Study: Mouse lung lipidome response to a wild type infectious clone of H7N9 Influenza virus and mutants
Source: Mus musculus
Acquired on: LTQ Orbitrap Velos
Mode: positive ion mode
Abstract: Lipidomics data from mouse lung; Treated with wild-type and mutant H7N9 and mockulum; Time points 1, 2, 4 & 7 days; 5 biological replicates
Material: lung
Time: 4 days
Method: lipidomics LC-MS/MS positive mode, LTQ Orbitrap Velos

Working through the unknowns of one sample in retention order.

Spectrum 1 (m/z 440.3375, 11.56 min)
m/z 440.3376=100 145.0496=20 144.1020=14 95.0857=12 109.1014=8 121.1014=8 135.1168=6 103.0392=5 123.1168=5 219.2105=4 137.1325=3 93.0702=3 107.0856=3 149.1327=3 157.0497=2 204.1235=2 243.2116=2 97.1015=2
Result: Assigned ions: 145.0496 C6H9O4+, 144.1020 C7H14NO2+, 95.0857 C7H11+. C25H46NO5+; most likely C25H45NO5 as [M+H]+. No structure assigned. (p = 0.87).
Ranked candidates for C25H45NO5 [M+H]+: CCCCCC=CCC=CCCCCCC(O)CC(=O)OC(CCC(=O)[O-])[N+](C)(C)C (in silico) (0.17) | something else (0.83)

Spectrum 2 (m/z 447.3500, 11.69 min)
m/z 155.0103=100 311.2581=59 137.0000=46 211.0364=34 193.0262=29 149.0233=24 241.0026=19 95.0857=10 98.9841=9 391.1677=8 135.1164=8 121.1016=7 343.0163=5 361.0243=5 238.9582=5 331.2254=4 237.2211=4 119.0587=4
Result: Fragments with one fitting formula: 135.1164 C10H15+, 121.1016 C9H13+, 95.0857 C7H11+.

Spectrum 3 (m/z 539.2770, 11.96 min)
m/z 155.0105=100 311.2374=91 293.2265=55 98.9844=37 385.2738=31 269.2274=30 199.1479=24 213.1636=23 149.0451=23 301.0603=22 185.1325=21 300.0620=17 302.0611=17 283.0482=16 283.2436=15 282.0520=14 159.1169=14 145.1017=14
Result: Ion formula probably C28H44O8P+. Another ion of the same compound would help confirm this. (p = 0.52)

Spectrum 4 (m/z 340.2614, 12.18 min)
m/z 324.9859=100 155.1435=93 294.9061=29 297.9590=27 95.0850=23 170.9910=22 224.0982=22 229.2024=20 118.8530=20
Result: Fragments with one fitting formula: 155.1435 C10H19O+, 95.0850 C7H11+.

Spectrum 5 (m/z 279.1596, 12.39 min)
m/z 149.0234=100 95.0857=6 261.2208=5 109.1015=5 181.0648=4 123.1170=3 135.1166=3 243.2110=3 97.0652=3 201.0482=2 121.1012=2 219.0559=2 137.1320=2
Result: Main product ions: 149.0234 C8H5O3+, 95.0857 C7H11+. C16H23O4+; most likely C16H22O4 as [M+H]+. No structure assigned. (p = 0.96).
Ranked candidates for C16H22O4 [M+H]+: Dibutyl phthalate, CCCCOC(=O)c1ccccc1C(=O)OCCCC (0.30) | Diisobutyl phthalate, CC(C)COC(=O)c1ccccc1C(=O)OCC(C)C (0.07) | MEHP, CCCCC(CC)COC(=O)c1ccccc1C(=O)O (0.05) | something else (0.58)

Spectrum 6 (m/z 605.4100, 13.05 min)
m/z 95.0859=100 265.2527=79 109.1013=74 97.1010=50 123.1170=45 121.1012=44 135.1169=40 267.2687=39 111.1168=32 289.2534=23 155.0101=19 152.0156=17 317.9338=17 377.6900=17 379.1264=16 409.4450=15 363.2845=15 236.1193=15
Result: Fragments with one fitting formula: 123.1170 C9H15+, 121.1012 C9H13+, 109.1013 C8H13+, 97.1010 C7H13+, 95.0859 C7H11+.

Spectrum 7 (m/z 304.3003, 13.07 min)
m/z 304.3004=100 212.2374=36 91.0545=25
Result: Fragment formulas: 212.2374 C14H30N+, 91.0545 C7H7+. [M]+ of C21H38N; probably Benzododecinium, CCCCCCCCCCCC[N+](C)(C)Cc1ccccc1 or a near isomer. (p = 0.78).
Ranked candidates for C21H38N [M]+: Benzododecinium, CCCCCCCCCCCC[N+](C)(C)Cc1ccccc1 (0.78) | something else (0.22)

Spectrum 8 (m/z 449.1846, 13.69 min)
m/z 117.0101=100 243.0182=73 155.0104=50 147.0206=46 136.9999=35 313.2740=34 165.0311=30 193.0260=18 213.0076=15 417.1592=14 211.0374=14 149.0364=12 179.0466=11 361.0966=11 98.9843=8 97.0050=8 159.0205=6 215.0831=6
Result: Tentative formulas, best first: C20H35O7P2+ 0.68. Top candidate: [M+H]+ of C20H34O7P2. Assuming C20H35O7P2+: assigned ions: 243.0182 C6H13O6P2+, 147.0206 C5H8O3P+, 136.9999 C3H6O4P+. Neutral losses: CH4O to 417.1592.

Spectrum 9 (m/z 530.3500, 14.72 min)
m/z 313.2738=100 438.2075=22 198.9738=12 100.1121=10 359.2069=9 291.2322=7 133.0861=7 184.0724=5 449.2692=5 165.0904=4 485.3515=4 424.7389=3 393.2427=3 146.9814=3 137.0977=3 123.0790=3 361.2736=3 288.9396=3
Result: Fragments with one fitting formula: 133.0861 C6H13O3+, 100.1121 C6H14N+.

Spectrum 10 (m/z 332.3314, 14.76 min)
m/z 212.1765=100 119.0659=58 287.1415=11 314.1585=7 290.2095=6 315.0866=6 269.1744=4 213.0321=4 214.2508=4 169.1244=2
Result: The ion is C23H42N+. This scan alone may not settle the call. Some main peaks are unassigned, so the spectrum may be mixed.

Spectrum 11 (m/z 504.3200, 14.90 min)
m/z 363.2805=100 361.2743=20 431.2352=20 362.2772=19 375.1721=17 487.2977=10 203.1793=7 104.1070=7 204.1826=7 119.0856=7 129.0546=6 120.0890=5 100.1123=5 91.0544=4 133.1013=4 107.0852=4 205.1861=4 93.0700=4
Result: Fragments: 487.2977 C29H44O4P+, 431.2352 C25H36O4P+, 375.1721 C21H28O4P+, 203.1793 C15H23+. Ion formula probably C29H47NO4P+. (p = 0.67).
Ranked candidates for C29H43O4P [M+NH4]+: CC(C)(C)c1cc2c(c(C(C)(C)C)c1)OP(=O)(O)Oc1c(cc(C(C)(C)C)cc1C(C)(C)C)C2 (0.32) | COP1(=O)Oc2c(cc(C(C)(C)C)cc2C(C)(C)C)-c2cc(C(C)(C)C)cc(C(C)(C)C)c2O1 (0.04) | something else (0.64)

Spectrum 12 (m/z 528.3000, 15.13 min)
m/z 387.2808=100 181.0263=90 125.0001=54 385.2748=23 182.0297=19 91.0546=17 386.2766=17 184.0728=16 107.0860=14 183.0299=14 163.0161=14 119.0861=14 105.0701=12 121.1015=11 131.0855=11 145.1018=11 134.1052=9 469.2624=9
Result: Neutral losses: C2H8NO4P to 387.2808. Fragments with one fitting formula: 121.1015 C9H13+, 119.0861 C9H11+, 107.0860 C8H11+, 105.0701 C8H9+, 91.0546 C7H7+. Commonly read as 91.0546 (benzyl or tropylium), though other structures fit.

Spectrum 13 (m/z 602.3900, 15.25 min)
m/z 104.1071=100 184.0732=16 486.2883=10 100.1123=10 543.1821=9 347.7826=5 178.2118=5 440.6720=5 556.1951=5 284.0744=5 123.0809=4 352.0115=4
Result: Tentative formulas, best first: C31H56NO10+ 0.34. Fragments with one fitting formula: 104.1071 C5H14NO+, 100.1123 C6H14N+. Commonly read as 104.1071 (choline), though other structures fit.

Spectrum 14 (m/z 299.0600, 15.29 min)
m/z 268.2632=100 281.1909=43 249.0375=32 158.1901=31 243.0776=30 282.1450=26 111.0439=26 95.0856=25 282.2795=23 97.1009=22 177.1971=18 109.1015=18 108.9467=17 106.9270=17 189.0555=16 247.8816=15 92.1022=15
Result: Fragments with one fitting formula: 109.1015 C8H13+, 97.1009 C7H13+, 95.0856 C7H11+.

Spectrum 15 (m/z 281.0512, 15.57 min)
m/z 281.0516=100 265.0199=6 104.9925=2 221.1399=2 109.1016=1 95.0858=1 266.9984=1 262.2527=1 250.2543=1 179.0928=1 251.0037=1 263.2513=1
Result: No annotation.

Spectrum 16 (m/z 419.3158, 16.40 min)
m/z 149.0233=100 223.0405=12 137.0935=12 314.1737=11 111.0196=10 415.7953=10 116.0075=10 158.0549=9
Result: C26H43O4+; most likely C26H42O4 as [M+H]+. No structure assigned. Class: Benzene and substituted derivatives. (p = 0.70).
Ranked candidates for C26H42O4 [M+H]+: Diisononyl phthalate, CC(C)CCCCCCOC(=O)c1ccccc1C(=O)OCCCCCCC(C)C (0.17) | Octyl decyl phthalate, CCCCCCCCCCOC(=O)c1ccccc1C(=O)OCCCCCCCC (0.05) | Dinonyl phthalate, CCCCCCCCCOC(=O)c1ccccc1C(=O)OCCCCCCCCC (0.03) | something else (0.75)

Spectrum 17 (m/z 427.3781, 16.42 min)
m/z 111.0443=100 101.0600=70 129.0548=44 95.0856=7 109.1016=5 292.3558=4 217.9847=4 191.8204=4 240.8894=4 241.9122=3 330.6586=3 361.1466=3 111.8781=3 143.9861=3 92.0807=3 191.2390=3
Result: Peaks explained: 129.0548 C6H9O3+, 111.0443 C6H7O2+, 109.1016 C8H13+, 101.0600 C5H9O2+, 95.0856 C7H11+. C26H51O4+; most likely C26H50O4 as [M+H]+. No structure assigned. Class: Fatty Acyls. (p = 0.97).
Ranked candidates for C26H50O4 [M+H]+: bis(8-methylnonyl) hexanedioate, CC(C)CCCCCCCOC(=O)CCCCC(=O)OCCCCCCCC(C)C (0.21) | didecyl hexanedioate, CCCCCCCCCCOC(=O)CCCCC(=O)OCCCCCCCCCC (0.08) | bis(5-methyl-2-propan-2-ylhexyl) hexanedioate, CC(C)CCC(COC(=O)CCCCC(=O)OCC(CCC(C)C)C(C)C)C(C)C (0.03) | something else (0.68)

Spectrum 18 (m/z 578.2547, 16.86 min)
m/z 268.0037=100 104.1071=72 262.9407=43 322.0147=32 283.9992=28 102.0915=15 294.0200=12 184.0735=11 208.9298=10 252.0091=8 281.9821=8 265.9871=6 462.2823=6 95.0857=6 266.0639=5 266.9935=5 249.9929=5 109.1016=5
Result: Fragments with one fitting formula: 104.1071 C5H14NO+, 102.0915 C5H12NO+, 95.0857 C7H11+. Commonly read as 104.1071 (choline), though other structures fit.

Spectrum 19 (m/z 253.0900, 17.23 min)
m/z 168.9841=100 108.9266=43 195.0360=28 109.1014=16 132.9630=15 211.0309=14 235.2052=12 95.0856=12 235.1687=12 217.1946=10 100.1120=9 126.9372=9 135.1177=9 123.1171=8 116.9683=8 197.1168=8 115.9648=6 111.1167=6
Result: Fragments with one fitting formula: 135.1177 C10H15+, 123.1171 C9H15+, 111.1167 C8H15+, 109.1014 C8H13+, 95.0856 C7H11+.

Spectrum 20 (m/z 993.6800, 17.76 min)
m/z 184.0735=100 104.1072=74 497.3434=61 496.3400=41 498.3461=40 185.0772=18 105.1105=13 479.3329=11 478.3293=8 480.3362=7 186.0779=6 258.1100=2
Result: Ion formula probably C48H101N2O14P2+. The selected precursor is its M+2 isotope peak. (p = 0.69)

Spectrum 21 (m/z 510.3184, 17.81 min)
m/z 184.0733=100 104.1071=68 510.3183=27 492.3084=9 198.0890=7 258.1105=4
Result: Main product ions: 184.0733 C5H15NO4P+, 104.1071 C5H14NO+. Tentatively the lipid LPC 16:1;O (C24H48NO8P, [M+H]+). (p = 0.94)

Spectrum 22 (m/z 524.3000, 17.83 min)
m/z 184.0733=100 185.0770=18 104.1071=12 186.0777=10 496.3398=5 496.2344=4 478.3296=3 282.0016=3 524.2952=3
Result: Peaks explained: 184.0733 C5H15NO4P+, 104.1071 C5H14NO+. Tentatively the lipid PC 16:1;O (C24H46NO9P, [M+H]+). (p = 0.67)

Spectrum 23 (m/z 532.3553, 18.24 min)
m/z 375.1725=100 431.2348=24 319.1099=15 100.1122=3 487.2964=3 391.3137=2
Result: Tentative formulas, best first: C31H51NO4P+ 0.39.

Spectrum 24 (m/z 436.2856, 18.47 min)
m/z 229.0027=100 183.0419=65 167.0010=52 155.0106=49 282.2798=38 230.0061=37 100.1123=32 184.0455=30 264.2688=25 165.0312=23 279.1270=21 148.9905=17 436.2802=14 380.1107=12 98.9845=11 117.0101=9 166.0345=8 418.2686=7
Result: Fragments with one fitting formula: 100.1123 C6H14N+.

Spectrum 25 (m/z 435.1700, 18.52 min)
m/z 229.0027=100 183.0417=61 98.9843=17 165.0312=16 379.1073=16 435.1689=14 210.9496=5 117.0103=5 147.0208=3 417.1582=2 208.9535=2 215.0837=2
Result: Peaks explained: 229.0027 C5H11O6P2+, 165.0312 C5H10O4P+, 98.9843 H4O4P+. C19H33O7P2+; most likely C19H32O7P2 as [M+H]+. No structure assigned. (p = 0.81).
Ranked candidates for C19H32O7P2 [M+H]+: CC(C)(C)c1ccc(OP2OCC(CO)(COP(O)O)CO2)c(C(C)(C)C)c1 (in silico) (0.18) | something else (0.82)
